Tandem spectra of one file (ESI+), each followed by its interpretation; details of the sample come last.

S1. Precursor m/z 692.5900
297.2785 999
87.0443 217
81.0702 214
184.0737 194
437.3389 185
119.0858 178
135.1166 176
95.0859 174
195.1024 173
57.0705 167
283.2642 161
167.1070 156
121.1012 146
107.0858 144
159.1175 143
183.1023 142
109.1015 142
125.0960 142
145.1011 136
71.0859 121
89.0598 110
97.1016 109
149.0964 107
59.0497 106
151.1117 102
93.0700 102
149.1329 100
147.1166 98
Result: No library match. No formula scored well. Low-mass fragments fit 159.1175 C12H15+, 149.1329 C11H17+, 149.0964 C10H13O+, 147.1166 C11H15+, 145.1011 C11H13+, 135.1166 C10H15+, 119.0858 C9H11+, 109.1015 C8H13+, 107.0858 C8H11+, 97.1016 C7H13+, 95.0859 C7H11+, 93.0700 C7H9+, 89.0598 C4H9O2+, 87.0443 C4H7O2+, 81.0702 C6H9+, 71.0859 C5H11+, 59.0497 C3H7O+, 57.0705 C4H9+. It comes off at 6.2 min.

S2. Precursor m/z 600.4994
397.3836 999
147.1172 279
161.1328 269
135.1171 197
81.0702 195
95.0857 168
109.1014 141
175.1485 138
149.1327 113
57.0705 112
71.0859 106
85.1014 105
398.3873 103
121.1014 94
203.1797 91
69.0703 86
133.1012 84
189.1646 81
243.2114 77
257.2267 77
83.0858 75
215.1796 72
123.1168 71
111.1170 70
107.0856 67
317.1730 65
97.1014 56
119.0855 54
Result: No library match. Ranked ion formulas (unconfirmed): C38H66NO4+ (score 0.85, explains 96%). Top candidate: [M+NH4]+ of C38H62O4. Assuming C38H66NO4+: peaks explained: 397.3836 C29H49+, 257.2267 C19H29+, 243.2114 C18H27+, 215.1796 C16H23+, 203.1797 C15H23+, 189.1646 C14H21+, 175.1485 C13H19+, 161.1328 C12H17+, 149.1327 C11H17+, 147.1172 C11H15+, 135.1171 C10H15+, 123.1168 C9H15+, 119.0855 C9H11+, 111.1170 C8H15+, 109.1014 C8H13+, 107.0856 C8H11+, 97.1014 C7H13+, 95.0857 C7H11+, 85.1014 C6H13+, 83.0858 C6H11+, 81.0702 C6H9+, 71.0859 C5H11+, 69.0703 C5H9+, 57.0705 C4H9+. It comes off at 6.3 min.

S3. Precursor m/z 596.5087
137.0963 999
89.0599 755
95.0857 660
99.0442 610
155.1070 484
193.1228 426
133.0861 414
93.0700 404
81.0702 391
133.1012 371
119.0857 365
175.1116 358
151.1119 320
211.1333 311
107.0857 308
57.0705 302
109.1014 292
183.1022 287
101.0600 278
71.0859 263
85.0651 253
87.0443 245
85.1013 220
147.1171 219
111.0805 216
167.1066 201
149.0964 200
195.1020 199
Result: Best ion formula, uncertain: C32H70NO8+. It comes off at 6.3 min.
Assigned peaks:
- 211.1333: C12H19O3+
- 195.1020: C11H15O3+
- 193.1228: C12H17O2+
- 183.1022: C10H15O3+
- 175.1116: C12H15O+
- 167.1066: C10H15O2+
- 155.1070: C9H15O2+
- 151.1119: C10H15O+
- 149.0964: C10H13O+
- 147.1171: C11H15+
- 137.0963: C9H13O+
- 119.0857: C9H11+
- 111.0805: C7H11O+
- 109.1014: C8H13+
- 107.0857: C8H11+
- 101.0600: C5H9O2+
- 99.0442: C5H7O2+
- 95.0857: C7H11+
- 93.0700: C7H9+
- 87.0443: C4H7O2+
- 85.1013: C6H13+
- 85.0651: C5H9O+
- 81.0702: C6H9+
- 71.0859: C5H11+
- 57.0705: C4H9+

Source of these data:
Organism or sample type: Homo sapiens
MS platform: Q Exactive
Clinical group: healthy
Method: C18 positive ESI, Q Exactive
Material: vagina
Extract: ethanol-water (9:1)
Dataset: Amerindians UrbanizationGradient
Tags: feces, urine, skin, urban
